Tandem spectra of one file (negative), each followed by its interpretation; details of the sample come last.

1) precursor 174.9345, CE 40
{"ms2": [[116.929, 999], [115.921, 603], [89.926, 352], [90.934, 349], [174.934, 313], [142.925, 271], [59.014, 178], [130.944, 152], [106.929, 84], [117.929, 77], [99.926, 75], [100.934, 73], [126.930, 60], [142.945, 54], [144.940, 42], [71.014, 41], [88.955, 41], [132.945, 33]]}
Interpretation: Likely inorganic or metal-containing ion. (p = 0.80) The spectrum may be mixed. RT 6.2 min.

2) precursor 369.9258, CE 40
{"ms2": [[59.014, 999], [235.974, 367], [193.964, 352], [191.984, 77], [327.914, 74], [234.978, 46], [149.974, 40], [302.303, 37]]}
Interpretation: Likely inorganic or metal-containing ion. (p = 0.80). RT 6.2 min.

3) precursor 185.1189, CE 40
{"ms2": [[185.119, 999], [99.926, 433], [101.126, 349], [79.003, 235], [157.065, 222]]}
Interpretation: Composition C10H17O3-; not identified further. The spectrum may be mixed. RT 6.2 min.

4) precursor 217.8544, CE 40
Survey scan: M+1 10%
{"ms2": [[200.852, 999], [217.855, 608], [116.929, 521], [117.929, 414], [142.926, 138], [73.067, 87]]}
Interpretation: Likely inorganic or metal-containing ion. (p = 0.80). RT 6.2 min.

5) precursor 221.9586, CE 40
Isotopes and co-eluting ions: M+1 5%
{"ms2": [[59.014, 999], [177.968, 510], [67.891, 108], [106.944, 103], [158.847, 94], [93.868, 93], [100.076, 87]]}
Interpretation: Likely inorganic or metal-containing ion. (p = 0.65). RT 6.2 min.

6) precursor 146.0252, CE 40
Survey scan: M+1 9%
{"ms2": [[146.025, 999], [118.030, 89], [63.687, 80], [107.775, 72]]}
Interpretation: Ion formula probably C8H4NO2-. A better scan would help confirm this. RT 6.2 min.

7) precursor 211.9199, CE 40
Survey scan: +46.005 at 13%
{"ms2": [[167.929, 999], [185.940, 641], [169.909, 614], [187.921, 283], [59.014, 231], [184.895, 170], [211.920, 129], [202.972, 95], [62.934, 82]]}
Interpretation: Likely inorganic or metal-containing ion. (p = 0.80). RT 6.2 min.

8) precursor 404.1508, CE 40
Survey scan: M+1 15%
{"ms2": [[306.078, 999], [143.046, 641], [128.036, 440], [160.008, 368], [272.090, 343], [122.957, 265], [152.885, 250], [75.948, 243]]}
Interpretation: [M-H]- of C16H27N3O7S; a weak lead is CCC(=O)CC(C)SCC(NC(=O)CCC(N)C(=O)O)C(=O)NCC(=O)O or something close to it. Likely class: Carboxylic acids and derivatives. (p = 0.51). RT 6.3 min.
Peak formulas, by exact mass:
  306.078: C10H16N3O6S- (C6H10O lost)
  272.090: C10H14N3O6- (C6H12OS lost)
  160.008: C5H6NO3S-
  143.046: C5H7N2O3-
  128.036: C5H6NO3-
Candidates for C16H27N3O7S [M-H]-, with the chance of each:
  CCCC(CC=O)SCC(NC(=O)CCC(N)C(=O)O)C(=O)NCC(=O)O 0.21
  CCC(=O)CC(C)SCC(NC(=O)CCC(N)C(=O)O)C(=O)NCC(=O)O 0.05
  none of these 0.74

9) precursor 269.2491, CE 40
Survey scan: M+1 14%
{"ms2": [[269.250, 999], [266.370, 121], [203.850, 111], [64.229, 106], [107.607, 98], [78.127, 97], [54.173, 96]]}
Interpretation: Composition C17H33O2-; not identified further. A better scan would help confirm this. RT 6.3 min.

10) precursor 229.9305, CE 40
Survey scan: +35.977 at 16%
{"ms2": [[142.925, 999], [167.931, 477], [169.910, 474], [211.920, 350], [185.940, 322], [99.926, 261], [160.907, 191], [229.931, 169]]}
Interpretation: Likely inorganic or metal-containing ion. (p = 0.80). RT 6.3 min.

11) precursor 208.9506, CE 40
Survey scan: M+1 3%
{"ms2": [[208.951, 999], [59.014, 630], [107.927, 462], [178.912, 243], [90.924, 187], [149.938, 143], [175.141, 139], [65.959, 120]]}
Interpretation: Likely inorganic or metal-containing ion. (p = 0.80). RT 6.3 min.

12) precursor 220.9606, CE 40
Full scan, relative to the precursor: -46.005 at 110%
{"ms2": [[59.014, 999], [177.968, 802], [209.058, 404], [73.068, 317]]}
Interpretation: Likely inorganic or metal-containing ion. A better scan would help confirm this. (p = 0.78). RT 6.4 min.

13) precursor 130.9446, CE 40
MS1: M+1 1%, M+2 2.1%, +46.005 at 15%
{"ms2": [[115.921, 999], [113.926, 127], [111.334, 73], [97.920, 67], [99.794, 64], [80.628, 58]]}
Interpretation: Likely inorganic or metal-containing ion. (p = 0.80). RT 6.4 min.

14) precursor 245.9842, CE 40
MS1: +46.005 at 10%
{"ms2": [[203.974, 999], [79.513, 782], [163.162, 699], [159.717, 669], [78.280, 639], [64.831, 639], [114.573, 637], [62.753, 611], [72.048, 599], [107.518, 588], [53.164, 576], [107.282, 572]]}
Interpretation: Likely inorganic or metal-containing ion. A better scan would help confirm this. (p = 0.78). RT 6.4 min.

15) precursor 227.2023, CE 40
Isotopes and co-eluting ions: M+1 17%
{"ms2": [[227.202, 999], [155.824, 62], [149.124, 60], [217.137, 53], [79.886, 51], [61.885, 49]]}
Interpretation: Ion formula probably C14H27O2-. RT 6.5 min.

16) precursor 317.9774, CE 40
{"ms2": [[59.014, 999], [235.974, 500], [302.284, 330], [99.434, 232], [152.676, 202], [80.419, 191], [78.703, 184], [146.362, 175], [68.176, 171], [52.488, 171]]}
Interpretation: Reads as salt cluster ion (C6H11NO8PNaK-). A better scan would help confirm this. (p = 0.82). RT 6.5 min.

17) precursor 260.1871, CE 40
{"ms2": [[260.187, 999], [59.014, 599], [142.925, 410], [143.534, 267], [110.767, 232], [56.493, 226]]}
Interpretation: Composition C13H26NO4-; not identified further. A better scan would help confirm this. The spectrum may be mixed. RT 6.5 min.

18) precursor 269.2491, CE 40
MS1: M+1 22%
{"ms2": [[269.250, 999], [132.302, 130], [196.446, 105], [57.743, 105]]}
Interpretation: Ion formula probably C17H33O2-. A better scan would help confirm this. RT 6.5 min.

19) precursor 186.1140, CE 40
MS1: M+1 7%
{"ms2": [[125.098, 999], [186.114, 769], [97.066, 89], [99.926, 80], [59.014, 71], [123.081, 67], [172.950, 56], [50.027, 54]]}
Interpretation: [M-H]- of C9H17NO3; best candidate, uncertain: 9-amino-9-oxononanoic acid, NC(=O)CCCCCCCC(=O)O. (p = 0.59). RT 6.5 min.
Peak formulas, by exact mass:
  186.114: C9H16NO3- precursor
  125.098: C8H13O- (CH3NO2 lost)
  123.081: C8H11O- (CH5NO2 lost)
  97.066: C6H9O- (C3H7NO2 lost)
  59.014: C2H3O2- (C7H13NO lost)
Candidates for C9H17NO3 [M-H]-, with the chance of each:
  9-amino-9-oxononanoic acid, NC(=O)CCCCCCCC(=O)O 0.59
  8-amino-2-methyl-8-oxooctanoic acid, CC(CCCCCC(N)=O)C(=O)O 0.04
  none of these 0.37

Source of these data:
Species: Mus musculus
Instrument: Thermo Q Exactive HF hybrid Orbitrap
Material: anterior cingulate cortex
Genotype: FMR1 knockout
Sample metadata: chromatography: Reversed phase; Thermo Hypersil GOLD aQ (100 x 2.1mm,1.9um); sample source: Anterior Cingulate Cortex; treatment: KO
Study: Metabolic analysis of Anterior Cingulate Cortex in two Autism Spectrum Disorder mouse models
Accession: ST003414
